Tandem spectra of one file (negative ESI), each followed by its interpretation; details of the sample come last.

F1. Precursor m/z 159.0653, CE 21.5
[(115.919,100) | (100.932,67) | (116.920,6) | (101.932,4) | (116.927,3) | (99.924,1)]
Likely inorganic or metal-containing ion. Confidence 0.80. The spectrum may be mixed. Eluted at 85 s.

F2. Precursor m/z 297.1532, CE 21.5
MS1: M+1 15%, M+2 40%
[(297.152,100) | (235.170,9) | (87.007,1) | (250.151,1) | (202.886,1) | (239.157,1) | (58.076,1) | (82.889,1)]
Formula candidates: C16H25O3S- 0.20. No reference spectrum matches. Eluted at 86 s.

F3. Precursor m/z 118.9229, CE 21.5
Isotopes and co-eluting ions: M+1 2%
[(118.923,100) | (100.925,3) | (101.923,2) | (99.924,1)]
Likely inorganic or metal-containing ion. Confidence 0.80. Eluted at 87 s.

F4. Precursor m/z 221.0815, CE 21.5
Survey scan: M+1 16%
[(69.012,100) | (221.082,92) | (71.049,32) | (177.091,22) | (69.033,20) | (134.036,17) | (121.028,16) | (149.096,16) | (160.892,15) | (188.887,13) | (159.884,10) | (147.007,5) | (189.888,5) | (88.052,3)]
Ion formula probably C12H13O4-. Eluted at 84 s.

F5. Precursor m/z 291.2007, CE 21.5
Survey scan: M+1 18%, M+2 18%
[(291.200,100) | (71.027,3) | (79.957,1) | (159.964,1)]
Composition C15H31O3S-; not identified further. A better scan would help confirm this. Eluted at 85 s.

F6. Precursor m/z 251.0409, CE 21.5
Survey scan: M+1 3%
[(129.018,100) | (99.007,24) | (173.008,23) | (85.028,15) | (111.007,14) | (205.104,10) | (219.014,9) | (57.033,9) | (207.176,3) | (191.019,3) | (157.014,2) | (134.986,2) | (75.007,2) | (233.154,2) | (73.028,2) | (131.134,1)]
Composition C8H11O9-; not identified further. Eluted at 84 s.

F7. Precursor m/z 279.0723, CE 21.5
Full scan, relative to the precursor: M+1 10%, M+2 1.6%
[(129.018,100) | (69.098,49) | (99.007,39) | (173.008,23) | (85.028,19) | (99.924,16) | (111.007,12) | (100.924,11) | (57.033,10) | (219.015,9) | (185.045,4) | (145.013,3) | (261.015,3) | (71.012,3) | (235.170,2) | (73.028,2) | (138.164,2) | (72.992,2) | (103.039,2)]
Composition C10H15O9-; not identified further. Eluted at 85 s.

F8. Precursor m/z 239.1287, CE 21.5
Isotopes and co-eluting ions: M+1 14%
[(195.138,100) C12H19O2- loss of CO2 | (239.129,23) precursor | (154.062,15) | (195.175,6) | (223.028,5) | (101.059,4) | (182.058,4) | (167.143,3)]
C13H19O4-; most likely C13H20O4 as [M-H]-. No structure assigned. A better scan would help confirm this. Confidence 0.78. Eluted at 87 s.

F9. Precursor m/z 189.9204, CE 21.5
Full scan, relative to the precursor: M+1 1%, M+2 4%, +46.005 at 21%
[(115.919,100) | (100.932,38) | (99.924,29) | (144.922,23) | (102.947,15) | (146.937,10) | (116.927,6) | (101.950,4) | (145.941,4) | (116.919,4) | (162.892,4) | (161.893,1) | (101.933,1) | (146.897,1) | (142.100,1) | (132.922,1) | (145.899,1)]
Likely inorganic or metal-containing ion. Confidence 0.80. Eluted at 84 s.

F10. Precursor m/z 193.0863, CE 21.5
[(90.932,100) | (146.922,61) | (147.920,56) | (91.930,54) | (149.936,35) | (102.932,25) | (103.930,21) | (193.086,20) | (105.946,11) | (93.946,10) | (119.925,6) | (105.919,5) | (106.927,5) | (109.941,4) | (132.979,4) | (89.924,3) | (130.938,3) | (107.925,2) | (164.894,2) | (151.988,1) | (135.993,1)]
Likely inorganic or metal-containing ion. Confidence 0.80. The spectrum may be mixed. Eluted at 85 s.

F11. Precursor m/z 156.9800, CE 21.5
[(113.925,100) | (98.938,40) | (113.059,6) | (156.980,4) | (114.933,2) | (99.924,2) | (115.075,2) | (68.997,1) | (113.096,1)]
Likely inorganic or metal-containing ion. Confidence 0.80. Eluted at 84 s.

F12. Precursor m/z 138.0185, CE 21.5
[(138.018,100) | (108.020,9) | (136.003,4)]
Likely inorganic or metal-containing ion. A better scan would help confirm this. Confidence 0.78. Eluted at 86 s.

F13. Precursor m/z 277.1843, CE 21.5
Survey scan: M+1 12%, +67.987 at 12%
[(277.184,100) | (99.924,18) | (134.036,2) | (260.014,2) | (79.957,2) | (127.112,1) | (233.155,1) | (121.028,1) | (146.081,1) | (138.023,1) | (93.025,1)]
Ion formula probably C14H29O3S-. A better scan would help confirm this. Eluted at 84 s.

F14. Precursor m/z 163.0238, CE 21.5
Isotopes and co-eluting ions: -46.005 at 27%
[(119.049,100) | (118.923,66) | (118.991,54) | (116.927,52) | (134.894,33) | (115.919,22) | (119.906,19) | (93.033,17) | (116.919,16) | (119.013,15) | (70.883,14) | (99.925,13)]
Likely inorganic or metal-containing ion. Confidence 0.80. Eluted at 86 s.

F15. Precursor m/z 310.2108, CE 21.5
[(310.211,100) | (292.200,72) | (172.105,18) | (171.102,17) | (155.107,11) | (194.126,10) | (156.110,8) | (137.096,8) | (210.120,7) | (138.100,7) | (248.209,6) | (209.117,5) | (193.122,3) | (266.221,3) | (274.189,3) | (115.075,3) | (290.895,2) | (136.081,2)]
Composition C18H29O4-; not identified further. The selected precursor is its M+1 isotope peak. Eluted at 84 s.

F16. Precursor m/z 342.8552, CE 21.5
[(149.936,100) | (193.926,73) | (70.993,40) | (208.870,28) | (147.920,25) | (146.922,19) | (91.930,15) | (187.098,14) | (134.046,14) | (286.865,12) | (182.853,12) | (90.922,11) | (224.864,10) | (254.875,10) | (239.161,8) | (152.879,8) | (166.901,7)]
Likely inorganic or metal-containing ion. Confidence 0.80. Eluted at 86 s.

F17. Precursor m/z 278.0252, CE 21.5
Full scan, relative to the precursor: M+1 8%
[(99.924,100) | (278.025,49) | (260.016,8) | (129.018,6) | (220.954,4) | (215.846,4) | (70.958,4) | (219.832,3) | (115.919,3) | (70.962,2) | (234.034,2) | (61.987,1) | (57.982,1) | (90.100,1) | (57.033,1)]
Likely inorganic or metal-containing ion. Confidence 0.80. Eluted at 86 s.

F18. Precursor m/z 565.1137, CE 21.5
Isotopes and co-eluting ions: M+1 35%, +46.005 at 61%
[(565.114,100) precursor | (389.067,10) C22H13O7- | (175.039,2) C10H7O3- | (510.816,1) | (140.079,1) | (193.107,1) | (233.205,1) | (328.335,1)]
[M-H]- of C32H22O10; best candidate, uncertain: Isoginkgetin, COc1ccc(-c2cc(=O)c3c(O)cc(O)c(-c4cc(-c5cc(=O)c6c(O)cc(O)cc6o5)ccc4OC)c3o2)cc1. Class: Flavonoids. Confidence 0.57. Eluted at 85 s.
Chance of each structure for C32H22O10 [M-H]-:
0.57 Isoginkgetin, COc1ccc(-c2cc(=O)c3c(O)cc(O)c(-c4cc(-c5cc(=O)c6c(O)cc(O)cc6o5)ccc4OC)c3o2)cc1
0.43 none of these

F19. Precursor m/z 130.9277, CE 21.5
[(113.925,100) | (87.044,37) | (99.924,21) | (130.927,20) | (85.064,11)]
Likely inorganic or metal-containing ion. Confidence 0.80. The spectrum may be mixed. Eluted at 86 s.

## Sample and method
Sample origin: Solanum lycopersicum
MS platform: Thermo Q Exactive Plus Orbitrap
Treatment: hypoxia (48 h waterlogging)
Material: roots
Method: C30 reversed phase, negative mode
Extract: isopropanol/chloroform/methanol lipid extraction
Strain: Moneymaker
This injection: chromatography: Reversed phase; Thermo Accucore C30 (150 x 2.1mm,2.6um)
Study: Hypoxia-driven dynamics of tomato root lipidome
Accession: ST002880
